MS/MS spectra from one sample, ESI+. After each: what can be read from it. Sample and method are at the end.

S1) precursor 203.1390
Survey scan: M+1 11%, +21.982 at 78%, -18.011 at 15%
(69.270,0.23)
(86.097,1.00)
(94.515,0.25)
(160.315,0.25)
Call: Likely formula C9H18N2O3 ([M+H]+, ion C9H19N2O3+). Class: Carboxylic acids and derivatives. A better scan would help confirm this. RT = 850 s CE 50.
Ranked candidates for C9H18N2O3 [M+H]+: Ala-Ile, CCC(C)C(NC(=O)C(C)N)C(=O)O (0.22) | Ala-Leu, CC(C)CC(NC(=O)C(C)N)C(=O)O (0.04) | not listed (0.74)
Peaks: 86.097 = C5H12N+ loss of C4H7NO3

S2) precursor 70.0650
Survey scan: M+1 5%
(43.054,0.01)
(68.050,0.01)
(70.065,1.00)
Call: Composition C4H8N+; not identified further. Possibly formed in the source. RT = 850 s CE 50.
Peaks: 43.054 = C3H7+ loss of HCN | 70.065 = C4H8N+ (precursor)

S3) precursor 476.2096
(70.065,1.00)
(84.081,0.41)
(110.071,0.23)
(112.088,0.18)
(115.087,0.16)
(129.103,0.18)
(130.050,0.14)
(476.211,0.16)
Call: Low-mass fragments fit 130.050 C5H8NO3+, 129.103 C6H13N2O+, 115.087 C5H11N2O+, 110.071 C5H8N3+, 84.081 C5H10N+, 70.065 C4H8N+. Commonly read as 110.071 (histidine immonium), 84.081 (lysine or pipecolate immonium), 70.065 (proline immonium), though other structures fit. Ranked ion formulas (unconfirmed): C17H30N7O9+ (score 0.29, explains 100%). The spectrum may be mixed. RT = 851 s CE 50.

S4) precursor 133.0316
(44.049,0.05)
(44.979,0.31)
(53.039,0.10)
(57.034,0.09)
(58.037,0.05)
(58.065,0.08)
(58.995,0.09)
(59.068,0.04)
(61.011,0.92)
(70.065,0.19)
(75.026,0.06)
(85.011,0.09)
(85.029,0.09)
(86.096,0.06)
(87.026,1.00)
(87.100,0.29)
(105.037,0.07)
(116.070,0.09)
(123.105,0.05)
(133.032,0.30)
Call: Precursor loses CH2O2 to 87.026. Low-mass fragments fit 85.029 C4H5O2+, 57.034 C3H5O+, 53.039 C4H5+. The spectrum may be mixed. RT = 851 s CE 50.

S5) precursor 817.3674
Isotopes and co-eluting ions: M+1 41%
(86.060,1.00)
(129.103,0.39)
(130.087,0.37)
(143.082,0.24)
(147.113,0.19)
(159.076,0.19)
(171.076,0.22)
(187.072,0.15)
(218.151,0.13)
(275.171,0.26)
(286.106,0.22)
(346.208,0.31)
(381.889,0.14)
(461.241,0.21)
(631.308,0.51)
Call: Ion formula probably C32H53N10O15+. RT = 852 s CE 50.
Peaks: 86.060 = C4H8NO+ | 129.103 = C6H13N2O+ | 130.087 = C6H12NO2+ | 143.082 = C6H11N2O2+ | 147.113 = C6H15N2O2+ | 159.076 = C6H11N2O3+ | 171.076 = C7H11N2O3+ | 275.171 = C11H23N4O4+ | 286.106 = C14H14N4O3+• | 346.208 = C14H28N5O5+ | 461.241 = C25H35NO7+•

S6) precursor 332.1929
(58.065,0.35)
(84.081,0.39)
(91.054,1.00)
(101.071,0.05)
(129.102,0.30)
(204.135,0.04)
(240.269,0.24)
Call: Ranked ion formulas (unconfirmed): C13H26N5O5+ (score 0.66, explains 82%). The first would be C13H25N5O5 as [M+H]+. Assuming C13H26N5O5+: peaks explained: 129.102 C6H13N2O+, 101.071 C4H9N2O+, 91.054 C7H7+, 84.081 C5H10N+, 58.065 C3H8N+. The spectrum may be mixed. RT = 852 s CE 50.

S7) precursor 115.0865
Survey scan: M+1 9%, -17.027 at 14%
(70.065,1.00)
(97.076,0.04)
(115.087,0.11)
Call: Composition C5H11N2O+; not identified further. Class: Carboxylic acids and derivatives. RT = 853 s CE 50.
Ranked candidates: 3-aminopiperidin-2-one, NC1CCCNC1=O as [M+H]+ (0.27) | Ornithine, NCCCC(N)C(=O)O as [M+H-H2O]+ (0.27) | prolinamide, NC(=O)C1CCCN1 as [M+H]+ (0.07) | not listed (0.39)
Peaks: 70.065 = C4H8N+ loss of CH3NO | 97.076 = C5H9N2+ loss of H2O | 115.087 = C5H11N2O+ (precursor)

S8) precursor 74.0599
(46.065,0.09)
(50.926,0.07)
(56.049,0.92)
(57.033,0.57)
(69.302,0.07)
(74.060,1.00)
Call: Composition C3H8NO+; not identified further. Possibly formed in the source. RT = 853 s CE 50.
Peaks: 46.065 = C2H8N+ loss of CO | 56.049 = C3H6N+ loss of H2O | 57.033 = C3H5O+ loss of NH3 | 74.060 = C3H8NO+ (precursor)

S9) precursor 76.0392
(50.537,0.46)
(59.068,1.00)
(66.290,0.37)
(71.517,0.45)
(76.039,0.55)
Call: Ion formula probably C2H6NO2+. A better scan would help confirm this. Much of the strong signal is not assigned to this ion. RT = 853 s CE 50.

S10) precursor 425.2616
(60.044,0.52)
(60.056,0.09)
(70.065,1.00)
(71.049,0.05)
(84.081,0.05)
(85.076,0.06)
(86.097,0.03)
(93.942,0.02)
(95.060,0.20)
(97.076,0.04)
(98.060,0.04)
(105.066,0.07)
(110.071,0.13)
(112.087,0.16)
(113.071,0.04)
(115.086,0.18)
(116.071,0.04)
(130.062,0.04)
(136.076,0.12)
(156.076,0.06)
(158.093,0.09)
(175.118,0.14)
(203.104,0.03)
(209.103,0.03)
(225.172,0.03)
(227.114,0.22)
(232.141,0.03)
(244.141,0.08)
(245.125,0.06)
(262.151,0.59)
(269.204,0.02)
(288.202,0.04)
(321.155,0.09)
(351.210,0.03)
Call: [M+H]+ of C18H32N8O4; a weak lead is CCC(C)C(NC(=O)C(N)CCCN=C(N)N)C(=O)NC(Cc1cnc[nH]1)C(=O)O or something close to it. A better scan would help confirm this. The spectrum may be mixed. RT = 854 s CE 50.
Peaks: 60.044 = C2H6NO+ | 70.065 = C4H8N+ | 71.049 = C4H7O+ | 84.081 = C5H10N+ | 85.076 = C4H9N2+ | 95.060 = C5H7N2+ | 97.076 = C5H9N2+ | 105.066 = C3H9N2O2+ | 110.071 = C5H8N3+ | 112.087 = C5H10N3+ | 113.071 = C5H9N2O+ | 115.086 = C5H11N2O+ | 116.071 = C5H10NO2+ | 130.062 = C4H8N3O2+ | 136.076 = C8H10NO+ | 156.076 = C6H10N3O2+ | 158.093 = C6H12N3O2+ | 175.118 = C6H15N4O2+ | 227.114 = C9H15N4O3+ loss of C9H18N4O | 244.141 = C9H18N5O3+ loss of C9H15N3O | 262.151 = C9H20N5O4+ loss of C9H13N3 | 288.202 = C12H26N5O3+ loss of C6H7N3O | 321.155 = C15H21N4O4+ loss of C3H12N4

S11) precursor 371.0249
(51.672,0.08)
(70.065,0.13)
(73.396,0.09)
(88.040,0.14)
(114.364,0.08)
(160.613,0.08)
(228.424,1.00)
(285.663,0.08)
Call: Ion formula probably C6H17N2O12P2+. Much of the strong signal is not assigned to this ion. RT = 854 s CE 50.

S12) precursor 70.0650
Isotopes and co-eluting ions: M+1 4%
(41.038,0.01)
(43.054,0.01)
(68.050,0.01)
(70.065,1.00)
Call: Composition C4H8N+; not identified further. Possibly formed in the source. RT = 855 s CE 50.
Peaks: 41.038 = C3H5+ loss of CH3N | 43.054 = C3H7+ loss of HCN | 70.065 = C4H8N+ (precursor)

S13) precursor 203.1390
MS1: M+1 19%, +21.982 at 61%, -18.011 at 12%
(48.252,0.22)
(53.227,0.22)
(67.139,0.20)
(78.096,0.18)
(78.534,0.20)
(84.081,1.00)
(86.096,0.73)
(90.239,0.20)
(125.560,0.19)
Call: Composition C9H19N2O3+; not identified further. RT = 855 s CE 50.
Peaks: 84.081 = C5H10N+ loss of C4H9NO3 | 86.096 = C5H12N+ loss of C4H7NO3

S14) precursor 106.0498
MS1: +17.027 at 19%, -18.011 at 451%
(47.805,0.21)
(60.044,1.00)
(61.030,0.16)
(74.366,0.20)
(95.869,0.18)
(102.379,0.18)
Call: Likely formula C3H7NO3 ([M+H]+, ion C3H8NO3+). RT = 855 s CE 50.
Ranked candidates for C3H7NO3 [M+H]+: SERINE, NC(CO)C(=O)O (0.34) | methyl (2S)-2-amino-2-hydroxyacetate, COC(=O)C(N)O (0.05) | 2-hydroxy-2-methoxyacetamide, COC(O)C(N)=O (0.04) | not listed (0.57)
Peaks: 60.044 = C2H6NO+ loss of CH2O2

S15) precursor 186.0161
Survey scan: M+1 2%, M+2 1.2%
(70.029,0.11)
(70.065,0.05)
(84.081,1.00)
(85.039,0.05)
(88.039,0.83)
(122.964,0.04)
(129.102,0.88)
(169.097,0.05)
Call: [M+H]+ of C3H8NO6P, probably O-phosphoserine, NC(COP(=O)(O)O)C(=O)O. Much of the strong signal is not assigned to this ion. RT = 856 s CE 50.

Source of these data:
Sample origin: Escherichia coli
Acquired on: Thermo Orbitrap Exploris 240
Strain: clinical isolate
Material: culture supernatant
Time: 4 h
Dose: 4x MIC
Project: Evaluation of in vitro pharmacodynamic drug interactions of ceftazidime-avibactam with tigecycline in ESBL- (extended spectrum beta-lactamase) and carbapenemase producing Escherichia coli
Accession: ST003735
